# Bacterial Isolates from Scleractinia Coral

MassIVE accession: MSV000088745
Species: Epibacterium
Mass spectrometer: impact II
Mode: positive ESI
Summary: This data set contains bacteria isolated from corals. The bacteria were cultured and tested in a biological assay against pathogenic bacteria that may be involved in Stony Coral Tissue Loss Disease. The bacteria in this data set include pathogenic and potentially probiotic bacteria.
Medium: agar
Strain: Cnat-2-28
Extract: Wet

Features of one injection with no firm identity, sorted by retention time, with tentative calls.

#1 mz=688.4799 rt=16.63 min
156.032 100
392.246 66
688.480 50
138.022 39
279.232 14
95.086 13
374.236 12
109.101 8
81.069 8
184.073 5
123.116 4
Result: By mass alone: 109.101 C8H13+, 95.086 C7H11+.

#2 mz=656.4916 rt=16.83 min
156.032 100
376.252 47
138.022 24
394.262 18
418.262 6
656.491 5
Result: Ion formula probably C37H70NO6S+.
Fragment ions: 138.022 C3H8NO3S+; 156.032 C3H10NO4S+; 376.252 C19H38NO4S+; 418.262 C21H40NO5S+; 656.491 C37H70NO6S+ precursor

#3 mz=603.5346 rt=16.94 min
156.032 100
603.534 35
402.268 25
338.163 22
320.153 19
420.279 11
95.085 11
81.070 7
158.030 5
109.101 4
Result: Ion formula probably C37H72NaO4+. Much of the strong signal is not assigned to this ion.

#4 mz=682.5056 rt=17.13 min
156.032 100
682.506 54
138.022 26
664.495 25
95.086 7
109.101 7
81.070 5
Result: Losses from the precursor: H2O to 664.495. By mass alone: 109.101 C8H13+, 95.086 C7H11+. Tentative formulas, best first: C39H72NO6S+, score 0.09.

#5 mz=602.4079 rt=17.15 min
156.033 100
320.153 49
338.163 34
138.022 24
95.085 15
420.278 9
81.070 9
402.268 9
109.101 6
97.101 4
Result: By mass alone: 109.101 C8H13+, 95.085 C7H11+, 81.070 C6H9+.

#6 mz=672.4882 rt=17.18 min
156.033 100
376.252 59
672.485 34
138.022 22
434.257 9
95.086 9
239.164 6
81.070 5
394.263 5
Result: By mass alone: 95.086 C7H11+, 81.070 C6H9+. Tentative formulas, best first: C37H70NO7S+, score 0.25.

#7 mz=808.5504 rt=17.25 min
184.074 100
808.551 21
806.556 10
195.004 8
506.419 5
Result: Ion formula probably C45H79NO9P+.
Fragment ions: 184.074 C5H15NO4P+; 506.419 C31H56NO4+; 808.551 C45H79NO9P+ precursor

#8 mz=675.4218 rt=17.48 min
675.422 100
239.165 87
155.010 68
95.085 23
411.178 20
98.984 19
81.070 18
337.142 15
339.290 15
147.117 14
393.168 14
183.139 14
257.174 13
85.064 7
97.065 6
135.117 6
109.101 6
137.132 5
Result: By mass alone: 147.117 C11H15+, 137.132 C10H17+, 135.117 C10H15+, 109.101 C8H13+, 95.085 C7H11+, 81.070 C6H9+. Tentative formulas, best first: C35H64O10P+, score 0.17.

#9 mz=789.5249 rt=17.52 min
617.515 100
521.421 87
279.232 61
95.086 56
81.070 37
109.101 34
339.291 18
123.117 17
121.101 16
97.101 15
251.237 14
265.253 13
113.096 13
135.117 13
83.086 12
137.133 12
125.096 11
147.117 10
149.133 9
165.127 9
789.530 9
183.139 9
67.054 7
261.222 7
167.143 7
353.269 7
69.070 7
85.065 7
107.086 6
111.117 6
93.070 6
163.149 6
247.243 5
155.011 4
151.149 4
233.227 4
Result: Ion formula probably C42H78O11P+.
Fragment ions: 67.054 C5H7+; 69.070 C5H9+; 81.070 C6H9+; 83.086 C6H11+; 85.065 C5H9O+; 93.070 C7H9+; 95.086 C7H11+; 97.101 C7H13+; 107.086 C8H11+; 109.101 C8H13+; 111.117 C8H15+; 113.096 C7H13O+; 121.101 C9H13+; 123.117 C9H15+; 125.096 C8H13O+; 135.117 C10H15+; 137.133 C10H17+; 147.117 C11H15+; 149.133 C11H17+; 151.149 C11H19+; 155.011 C3H8O5P+; 163.149 C12H19+; 165.127 C11H17O+; 167.143 C11H19O+; 183.139 C11H19O2+; 233.227 C17H29+; 247.243 C18H31+; 251.237 C17H31O+; 261.222 C18H29O+; 265.253 C18H33O+; 279.232 C18H31O2+; 339.291 C21H39O3+; 353.269 C21H37O4+; 521.421 C32H57O5+; 617.515 C39H69O5+; 789.530 C42H78O11P+ precursor

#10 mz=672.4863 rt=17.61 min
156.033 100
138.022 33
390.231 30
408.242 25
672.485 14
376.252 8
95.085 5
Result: By mass alone: 95.085 C7H11+. Tentative formulas, best first: C37H70NO7S+, score 0.38.

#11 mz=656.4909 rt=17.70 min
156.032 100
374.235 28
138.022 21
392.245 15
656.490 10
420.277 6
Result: Ion formula probably C37H70NO6S+.
Fragment ions: 138.022 C3H8NO3S+; 156.032 C3H10NO4S+; 374.235 C19H36NO4S+; 392.245 C19H38NO5S+; 420.277 C21H42NO5S+; 656.490 C37H70NO6S+ precursor

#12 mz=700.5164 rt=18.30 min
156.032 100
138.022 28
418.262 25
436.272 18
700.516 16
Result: Ion formula probably C39H74NO7S+.
Fragment ions: 138.022 C3H8NO3S+; 156.032 C3H10NO4S+; 418.262 C21H40NO5S+; 436.272 C21H42NO6S+; 700.516 C39H74NO7S+ precursor

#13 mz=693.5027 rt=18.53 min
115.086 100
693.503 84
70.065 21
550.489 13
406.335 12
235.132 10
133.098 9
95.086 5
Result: Ion formula probably C37H70N2NaO8+. This ion alone may not settle the call.
Fragment ions: 70.065 C4H8N+; 95.086 C7H11+; 115.086 C5H11N2O+; 406.335 C25H44NO3+; 693.503 C37H70N2NaO8+ precursor

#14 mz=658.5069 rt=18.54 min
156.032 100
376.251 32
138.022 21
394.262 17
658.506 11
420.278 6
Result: Tentative formulas, best first: C37H72NO6S+, score 0.32.

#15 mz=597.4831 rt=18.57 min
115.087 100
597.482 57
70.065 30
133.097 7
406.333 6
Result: Ion formula probably C34H65N2O6+. Likely class: Carboxylic acids and derivatives.
Fragment ions: 70.065 C4H8N+; 115.087 C5H11N2O+; 133.097 C5H13N2O2+; 406.333 C25H44NO3+; 597.482 C34H65N2O6+ precursor

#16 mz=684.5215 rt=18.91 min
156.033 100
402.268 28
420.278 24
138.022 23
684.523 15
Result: Ion C39H74NO6S+, likely [M+H]+ of C39H73NO6S; structure open.
Structure candidates for C39H73NO6S [M+H]+, most likely first: CCCCCCCCC=CCCCCCCCC(=O)NC(COC(=O)CCCCCCCC=CCCCCCCCC)CS(=O)(=O)O (in silico) (0.08); CCCCCCCCC=CCCCCCCCC(=O)N(CC(O)CS(=O)(=O)O)C(=O)CCCCCCCC=CCCCCCCCC (in silico) (0.03); something else (0.89)
Fragment ions: 138.022 C3H8NO3S+; 156.033 C3H10NO4S+; 402.268 C21H40NO4S+; 420.278 C21H42NO5S+; 684.523 C39H74NO6S+ precursor
